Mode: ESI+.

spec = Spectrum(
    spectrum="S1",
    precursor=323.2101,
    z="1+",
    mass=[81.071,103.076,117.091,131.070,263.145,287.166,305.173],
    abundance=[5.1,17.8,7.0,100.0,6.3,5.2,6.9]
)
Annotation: Low-mass fragments fit 131.070 C6H11O3+, 117.091 C6H13O2+, 103.076 C5H11O2+, 81.071 C6H9+. It comes off at 4.8 min.

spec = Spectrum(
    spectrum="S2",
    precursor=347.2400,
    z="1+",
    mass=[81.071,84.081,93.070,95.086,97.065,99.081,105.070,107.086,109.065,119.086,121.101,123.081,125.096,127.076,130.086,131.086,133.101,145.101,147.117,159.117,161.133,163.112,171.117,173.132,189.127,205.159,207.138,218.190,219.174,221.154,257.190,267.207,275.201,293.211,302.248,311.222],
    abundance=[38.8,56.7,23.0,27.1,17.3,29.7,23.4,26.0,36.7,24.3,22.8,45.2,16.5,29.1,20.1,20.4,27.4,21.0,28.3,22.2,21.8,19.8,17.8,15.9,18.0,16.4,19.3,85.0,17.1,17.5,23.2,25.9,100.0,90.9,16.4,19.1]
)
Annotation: Low-mass fragments fit 173.132 C13H17+, 171.117 C13H15+, 161.133 C12H17+, 159.117 C12H15+, 147.117 C11H15+, 145.101 C11H13+, 133.101 C10H13+, 131.086 C10H11+, 130.086 C6H12NO2+, 127.076 C7H11O2+, 125.096 C8H13O+, 123.081 C8H11O+, 121.101 C9H13+, 119.086 C9H11+, 109.065 C7H9O+, 107.086 C8H11+, 105.070 C8H9+, 99.081 C6H11O+, 97.065 C6H9O+, 95.086 C7H11+, 93.070 C7H9+, 84.081 C5H10N+, 81.071 C6H9+. Commonly read as 84.081 (lysine or pipecolate immonium), though other structures fit. It comes off at 5.1 min.

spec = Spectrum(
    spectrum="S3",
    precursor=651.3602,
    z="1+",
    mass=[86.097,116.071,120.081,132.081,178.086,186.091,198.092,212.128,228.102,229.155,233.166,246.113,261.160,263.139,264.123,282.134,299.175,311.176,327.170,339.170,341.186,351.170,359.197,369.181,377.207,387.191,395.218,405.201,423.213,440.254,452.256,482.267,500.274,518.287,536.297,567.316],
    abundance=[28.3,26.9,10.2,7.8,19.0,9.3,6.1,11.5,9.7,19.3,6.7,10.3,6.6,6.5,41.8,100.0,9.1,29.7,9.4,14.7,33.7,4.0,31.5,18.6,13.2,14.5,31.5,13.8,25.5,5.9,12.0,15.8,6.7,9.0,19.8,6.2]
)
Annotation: Likely formula C32H50N4O10 ([M+H]+, ion C32H51N4O10+). A better scan would help confirm this. Confidence 0.82. It comes off at 4.9 min.
Annotated peaks: m/z 86.097 C5H12N+ | m/z 116.071 C5H10NO2+ | m/z 120.081 C8H10N+ | m/z 132.081 C9H10N+ | m/z 178.086 C10H12NO2+ | m/z 186.091 C12H12NO+ | m/z 198.092 C13H12NO+ | m/z 212.128 C11H18NO3+ | m/z 228.102 C14H14NO2+ | m/z 229.155 C11H21N2O3+ | m/z 233.166 C14H21N2O+ | m/z 246.113 C14H16NO3+ | m/z 261.160 C15H21N2O2+ | m/z 263.139 C14H19N2O3+ | m/z 264.123 C14H18NO4+ | m/z 282.134 C14H20NO5+ | m/z 299.175 C18H23N2O2+ | m/z 311.176 C19H23N2O2+ | m/z 327.170 C19H23N2O3+ | m/z 339.170 C20H23N2O3+ | m/z 341.186 C20H25N2O3+ | m/z 351.170 C21H23N2O3+ | m/z 359.197 C20H27N2O4+ | m/z 369.181 C21H25N2O4+ | m/z 377.207 C20H29N2O5+ | m/z 387.191 C21H27N2O5+ | m/z 395.218 C20H31N2O6+ | m/z 405.201 C21H29N2O6+ | m/z 423.213 C21H31N2O7+ | m/z 440.254 C25H34N3O4+ | m/z 452.256 C28H36O5+• | m/z 482.267 C29H38O6+• | m/z 518.287 C27H40N3O7+ | m/z 536.297 C27H42N3O8+

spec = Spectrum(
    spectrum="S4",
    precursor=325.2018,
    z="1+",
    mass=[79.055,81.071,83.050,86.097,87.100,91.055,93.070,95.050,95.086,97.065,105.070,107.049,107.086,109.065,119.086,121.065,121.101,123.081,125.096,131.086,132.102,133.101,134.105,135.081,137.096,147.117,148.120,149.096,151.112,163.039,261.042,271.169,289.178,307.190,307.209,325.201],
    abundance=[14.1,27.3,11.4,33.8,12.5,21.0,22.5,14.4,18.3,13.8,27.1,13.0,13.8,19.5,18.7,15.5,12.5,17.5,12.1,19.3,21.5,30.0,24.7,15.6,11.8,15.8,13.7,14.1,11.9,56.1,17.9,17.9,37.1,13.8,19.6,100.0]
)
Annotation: Low-mass fragments fit 151.112 C10H15O+, 149.096 C10H13O+, 147.117 C11H15+, 137.096 C9H13O+, 135.081 C9H11O+, 133.101 C10H13+, 132.102 C6H14NO2+, 131.086 C10H11+, 125.096 C8H13O+, 123.081 C8H11O+, 121.101 C9H13+, 121.065 C8H9O+, 119.086 C9H11+, 109.065 C7H9O+, 107.086 C8H11+, 107.049 C7H7O+, 105.070 C8H9+, 97.065 C6H9O+, 95.086 C7H11+, 95.050 C6H7O+, 93.070 C7H9+, 91.055 C7H7+, 86.097 C5H12N+, 83.050 C5H7O+, 81.071 C6H9+, 79.055 C6H7+. Commonly read as 91.055 (benzyl or tropylium), 86.097 (leucine or isoleucine immonium), though other structures fit. It comes off at 4.6 min.

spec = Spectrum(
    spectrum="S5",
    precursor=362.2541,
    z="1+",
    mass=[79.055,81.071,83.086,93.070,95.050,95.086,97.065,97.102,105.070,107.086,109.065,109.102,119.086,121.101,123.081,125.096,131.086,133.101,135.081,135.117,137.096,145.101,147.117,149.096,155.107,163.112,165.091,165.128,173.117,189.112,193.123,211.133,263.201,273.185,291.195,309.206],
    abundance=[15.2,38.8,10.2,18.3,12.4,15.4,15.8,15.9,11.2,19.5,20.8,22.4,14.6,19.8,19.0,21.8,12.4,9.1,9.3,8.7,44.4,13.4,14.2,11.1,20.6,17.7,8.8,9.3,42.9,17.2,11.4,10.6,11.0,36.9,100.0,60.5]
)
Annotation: Tentatively delta14-9-PhytoF, CCC(O)C=CC(O)C1CC(O)C(CCCCCCCC(=O)O)O1 or a related isomer (C18H32O6, [M+NH4]+). Confidence 0.59. It comes off at 5.0 min.
Annotated peaks: m/z 79.055 C6H7+ | m/z 81.071 C6H9+ | m/z 83.086 C6H11+ | m/z 93.070 C7H9+ | m/z 95.050 C6H7O+ | m/z 95.086 C7H11+ | m/z 97.065 C6H9O+ | m/z 97.102 C7H13+ | m/z 105.070 C8H9+ | m/z 107.086 C8H11+ | m/z 109.065 C7H9O+ | m/z 109.102 C8H13+ | m/z 119.086 C9H11+ | m/z 121.101 C9H13+ | m/z 123.081 C8H11O+ | m/z 125.096 C8H13O+ | m/z 131.086 C10H11+ | m/z 133.101 C10H13+ | m/z 135.081 C9H11O+ | m/z 135.117 C10H15+ | m/z 137.096 C9H13O+ | m/z 145.101 C11H13+ | m/z 147.117 C11H15+ | m/z 149.096 C10H13O+ | m/z 155.107 C9H15O2+ | m/z 163.112 C11H15O+ | m/z 165.091 C10H13O2+ | m/z 165.128 C11H17O+ | m/z 173.117 C9H17O3+ | m/z 189.112 C9H17O4+ | m/z 193.123 C12H17O2+ | m/z 263.201 C17H27O2+ | m/z 273.185 C18H25O2+ | m/z 291.195 C18H27O3+ | m/z 309.206 C18H29O4+
Candidates for C18H32O6 [M+NH4]+, with the chance of each: delta14-10-PhytoF, CCC(O)C=CC1OC(C(O)CCCCCCCC(=O)O)CC1O, p=13% | delta14-9-PhytoF, CCC(O)C=CC(O)C1CC(O)C(CCCCCCCC(=O)O)O1, p=9% | delta10-13-PhytoF, CCC1OC(C(O)C=CC(O)CCCCCCCC(=O)O)CC1O, p=4% | FA 18:2+4O, CCC(O)C1CC(O)C(C=CC(O)CCCCCCCC(=O)O)O1, p=4% | not listed, p=70%

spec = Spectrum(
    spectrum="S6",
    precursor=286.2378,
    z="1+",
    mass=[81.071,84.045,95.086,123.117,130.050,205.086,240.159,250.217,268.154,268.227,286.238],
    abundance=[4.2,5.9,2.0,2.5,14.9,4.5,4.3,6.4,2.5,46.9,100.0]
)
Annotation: Likely formula C16H31NO3 ([M+H]+, ion C16H32NO3+). Confidence 0.84. It comes off at 4.8 min.
Annotated peaks: m/z 81.071 C6H9+ | m/z 84.045 C4H6NO+ | m/z 95.086 C7H11+ | m/z 123.117 C9H15+ | m/z 130.050 C5H8NO3+ | m/z 250.217 C16H28NO+ | m/z 268.227 C16H30NO2+ | m/z 286.238 C16H32NO3+ precursor
Candidates for C16H31NO3 [M+H]+, with the chance of each: CC1NC(CCCCCCCCCC(=O)O)CCC1O (in silico), p=11% | not listed, p=89%

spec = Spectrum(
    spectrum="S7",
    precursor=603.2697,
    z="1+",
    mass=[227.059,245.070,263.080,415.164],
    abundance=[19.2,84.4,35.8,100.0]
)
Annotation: Tentative formulas, best first: C34H39N2O8+ 0.12. It comes off at 4.6 min.

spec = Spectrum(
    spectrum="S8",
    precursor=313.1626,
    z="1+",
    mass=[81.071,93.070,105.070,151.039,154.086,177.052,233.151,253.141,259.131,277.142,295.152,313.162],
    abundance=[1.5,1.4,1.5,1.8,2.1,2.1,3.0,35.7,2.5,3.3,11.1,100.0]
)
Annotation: Ion formula probably C14H26NaO6+. Confidence 0.57. It comes off at 4.5 min.
Annotated peaks: m/z 81.071 C6H9+ | m/z 93.070 C7H9+ | m/z 105.070 C8H9+ | m/z 151.039 C8H7O3+ | m/z 233.151 C13H22NaO2+ | m/z 253.141 C12H22NaO4+ | m/z 295.152 C14H24NaO5+ | m/z 313.162 C14H26NaO6+ precursor

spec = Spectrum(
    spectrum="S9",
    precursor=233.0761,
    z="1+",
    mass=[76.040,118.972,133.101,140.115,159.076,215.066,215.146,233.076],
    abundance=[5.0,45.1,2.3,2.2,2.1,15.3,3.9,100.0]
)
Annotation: Precursor loses H2O to 215.066. Low-mass fragments fit 133.101 C10H13+, 76.040 C2H6NO2+. It comes off at 4.6 min.

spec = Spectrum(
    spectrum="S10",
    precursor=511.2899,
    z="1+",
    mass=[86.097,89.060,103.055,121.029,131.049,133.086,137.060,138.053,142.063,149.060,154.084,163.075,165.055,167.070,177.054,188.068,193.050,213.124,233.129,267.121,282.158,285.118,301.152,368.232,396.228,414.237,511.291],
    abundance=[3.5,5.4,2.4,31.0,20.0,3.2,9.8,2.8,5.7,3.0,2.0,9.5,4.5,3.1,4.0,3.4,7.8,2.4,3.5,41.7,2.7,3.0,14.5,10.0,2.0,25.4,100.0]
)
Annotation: Likely formula C26H40N4O5 ([M+Na]+, ion C26H40N4NaO5+). A better scan would help confirm this. Confidence 0.86. It comes off at 5.0 min.
Annotated peaks: m/z 86.097 C5H12N+ | m/z 103.055 C8H7+ | m/z 121.029 C7H5O2+ | m/z 131.049 C9H7O+ | m/z 137.060 C8H9O2+ | m/z 138.053 C5H9NNaO2+ | m/z 142.063 C8H9NNa+ | m/z 149.060 C9H9O2+ | m/z 154.084 C6H13NNaO2+ | m/z 163.075 C10H11O2+ | m/z 165.055 C9H9O3+ | m/z 167.070 C9H11O3+ | m/z 177.054 C10H9O3+ | m/z 188.068 C9H11NNaO2+ | m/z 213.124 C10H17N2O3+ | m/z 233.129 C13H17N2O2+ | m/z 267.121 C12H20NaO5+ | m/z 282.158 C15H21N3NaO+ | m/z 285.118 C9H18N4NaO5+ | m/z 368.232 C20H31N3NaO2+ | m/z 414.237 C21H33N3NaO4+ | m/z 511.291 C26H40N4NaO5+ precursor

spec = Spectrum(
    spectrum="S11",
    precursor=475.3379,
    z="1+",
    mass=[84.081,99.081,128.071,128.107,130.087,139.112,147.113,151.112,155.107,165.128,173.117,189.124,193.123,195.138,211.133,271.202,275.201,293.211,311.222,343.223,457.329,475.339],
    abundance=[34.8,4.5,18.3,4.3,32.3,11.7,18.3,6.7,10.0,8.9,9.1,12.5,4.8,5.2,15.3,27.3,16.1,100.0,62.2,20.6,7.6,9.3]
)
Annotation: Ion formula probably C24H47N2O7+. Confidence 0.59. It comes off at 4.9 min.
Annotated peaks: m/z 84.081 C5H10N+ | m/z 99.081 C6H11O+ | m/z 128.071 C6H10NO2+ | m/z 128.107 C7H14NO+ | m/z 130.087 C6H12NO2+ | m/z 139.112 C9H15O+ | m/z 147.113 C6H15N2O2+ | m/z 151.112 C10H15O+ | m/z 155.107 C9H15O2+ | m/z 165.128 C11H17O+ | m/z 173.117 C9H17O3+ | m/z 189.124 C8H17N2O3+ | m/z 193.123 C12H17O2+ | m/z 195.138 C12H19O2+ | m/z 211.133 C12H19O3+ | m/z 271.202 C14H27N2O3+ | m/z 311.222 C18H31O4+ | m/z 343.223 C17H31N2O5+ | m/z 457.329 C24H45N2O6+ | m/z 475.339 C24H47N2O7+ precursor

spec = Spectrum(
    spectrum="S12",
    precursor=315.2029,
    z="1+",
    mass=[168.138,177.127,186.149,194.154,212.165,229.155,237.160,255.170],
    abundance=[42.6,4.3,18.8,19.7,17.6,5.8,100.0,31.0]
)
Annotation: Low-mass fragments fit 168.138 C10H18NO+. Tentative formulas, best first: C14H27N4O4+ 0.50. It comes off at 4.7 min.

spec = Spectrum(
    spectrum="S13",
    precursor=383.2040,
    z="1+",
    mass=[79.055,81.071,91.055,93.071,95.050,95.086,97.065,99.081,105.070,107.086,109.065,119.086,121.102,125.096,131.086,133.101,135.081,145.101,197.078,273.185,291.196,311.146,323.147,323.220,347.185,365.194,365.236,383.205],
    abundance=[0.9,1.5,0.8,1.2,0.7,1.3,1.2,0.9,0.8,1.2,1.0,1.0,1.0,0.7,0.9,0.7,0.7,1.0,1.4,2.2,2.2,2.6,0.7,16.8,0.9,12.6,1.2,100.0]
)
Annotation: Likely formula C18H32O7 ([M+Na]+, ion C18H32NaO7+). A better scan would help confirm this. Confidence 0.85. It comes off at 5.1 min.
Annotated peaks: m/z 79.055 C6H7+ | m/z 81.071 C6H9+ | m/z 91.055 C7H7+ | m/z 93.071 C7H9+ | m/z 95.050 C6H7O+ | m/z 95.086 C7H11+ | m/z 97.065 C6H9O+ | m/z 99.081 C6H11O+ | m/z 105.070 C8H9+ | m/z 107.086 C8H11+ | m/z 109.065 C7H9O+ | m/z 119.086 C9H11+ | m/z 121.102 C9H13+ | m/z 125.096 C8H13O+ | m/z 131.086 C10H11+ | m/z 133.101 C10H13+ | m/z 135.081 C9H11O+ | m/z 145.101 C11H13+ | m/z 197.078 C8H14NaO4+ | m/z 291.196 C18H27O3+ | m/z 311.146 C14H24NaO6+ | m/z 323.147 C15H24NaO6+ | m/z 365.194 C18H30NaO6+ | m/z 383.205 C18H32NaO7+ precursor

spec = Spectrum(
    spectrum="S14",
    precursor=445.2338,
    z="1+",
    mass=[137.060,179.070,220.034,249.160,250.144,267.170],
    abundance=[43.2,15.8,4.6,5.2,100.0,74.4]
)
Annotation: Tentatively JBIR-94, COc1cc(CCC(=O)NCCCCNC(=O)CCc2ccc(O)c(OC)c2)ccc1O (C24H32N2O6, [M+H]+). Class: Phenols. Confidence 0.67. It comes off at 4.7 min.
Annotated peaks: m/z 137.060 C8H9O2+ | m/z 179.070 C10H11O3+ | m/z 249.160 C14H21N2O2+ | m/z 250.144 C14H20NO3+ | m/z 267.170 C14H23N2O3+
Candidates for C24H32N2O6 [M+H]+, with the chance of each: JBIR-94, COc1cc(CCC(=O)NCCCCNC(=O)CCc2ccc(O)c(OC)c2)ccc1O, p=67% | not listed, p=33%

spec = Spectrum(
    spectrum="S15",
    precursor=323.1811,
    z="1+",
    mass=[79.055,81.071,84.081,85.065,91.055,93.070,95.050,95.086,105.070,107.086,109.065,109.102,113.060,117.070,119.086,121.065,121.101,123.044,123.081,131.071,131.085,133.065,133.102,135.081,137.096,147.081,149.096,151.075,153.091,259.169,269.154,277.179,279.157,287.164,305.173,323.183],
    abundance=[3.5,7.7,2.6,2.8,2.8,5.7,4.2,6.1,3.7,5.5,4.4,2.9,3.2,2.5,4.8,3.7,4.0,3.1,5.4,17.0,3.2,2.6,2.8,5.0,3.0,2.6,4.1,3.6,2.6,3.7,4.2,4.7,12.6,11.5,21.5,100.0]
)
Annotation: Low-mass fragments fit 133.102 C10H13+, 131.085 C10H11+, 131.071 C6H11O3+, 123.081 C8H11O+, 123.044 C7H7O2+, 121.101 C9H13+, 121.065 C8H9O+, 119.086 C9H11+, 117.070 C9H9+, 113.060 C6H9O2+, 109.102 C8H13+, 109.065 C7H9O+, 107.086 C8H11+, 105.070 C8H9+, 95.086 C7H11+, 95.050 C6H7O+, 93.070 C7H9+, 91.055 C7H7+, 85.065 C5H9O+, 84.081 C5H10N+, 81.071 C6H9+, 79.055 C6H7+. It comes off at 5.0 min.

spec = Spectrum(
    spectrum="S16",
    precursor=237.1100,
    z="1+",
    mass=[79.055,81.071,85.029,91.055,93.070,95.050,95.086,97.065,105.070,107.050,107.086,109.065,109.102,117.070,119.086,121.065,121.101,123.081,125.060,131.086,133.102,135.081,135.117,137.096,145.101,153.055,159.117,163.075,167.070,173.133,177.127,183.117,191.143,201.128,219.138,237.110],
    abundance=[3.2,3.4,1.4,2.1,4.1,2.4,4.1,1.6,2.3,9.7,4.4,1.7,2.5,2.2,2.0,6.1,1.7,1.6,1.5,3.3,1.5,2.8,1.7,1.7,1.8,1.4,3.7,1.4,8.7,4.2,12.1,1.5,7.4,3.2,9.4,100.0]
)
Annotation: Likely formula C11H18O4 ([M+Na]+, ion C11H18NaO4+). Confidence 0.80. It comes off at 5.0 min.
Annotated peaks: m/z 79.055 C6H7+ | m/z 81.071 C6H9+ | m/z 85.029 C4H5O2+ | m/z 91.055 C7H7+ | m/z 93.070 C7H9+ | m/z 95.050 C6H7O+ | m/z 95.086 C7H11+ | m/z 97.065 C6H9O+ | m/z 105.070 C8H9+ | m/z 107.050 C7H7O+ | m/z 107.086 C8H11+ | m/z 109.065 C7H9O+ | m/z 109.102 C8H13+ | m/z 117.070 C9H9+ | m/z 119.086 C9H11+ | m/z 121.065 C8H9O+ | m/z 121.101 C9H13+ | m/z 123.081 C8H11O+ | m/z 125.060 C7H9O2+ | m/z 131.086 C10H11+ | m/z 133.102 C10H13+ | m/z 135.081 C9H11O+ | m/z 135.117 C10H15+ | m/z 137.096 C9H13O+ | m/z 145.101 C11H13+ | m/z 153.055 C8H9O3+ | m/z 163.075 C10H11O2+ | m/z 167.070 C9H11O3+ | m/z 237.110 C11H18NaO4+ precursor

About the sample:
Source: Mus musculus
Instrument: Q Exactive
Study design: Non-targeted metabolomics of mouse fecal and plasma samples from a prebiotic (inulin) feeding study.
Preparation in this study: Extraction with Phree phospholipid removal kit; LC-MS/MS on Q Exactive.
This injection: treatment: inulin prebiotic; extract: Phree phospholipid removal kit
Data set: Plasma and Fecal Samples
Tags: metabolomics, plasma
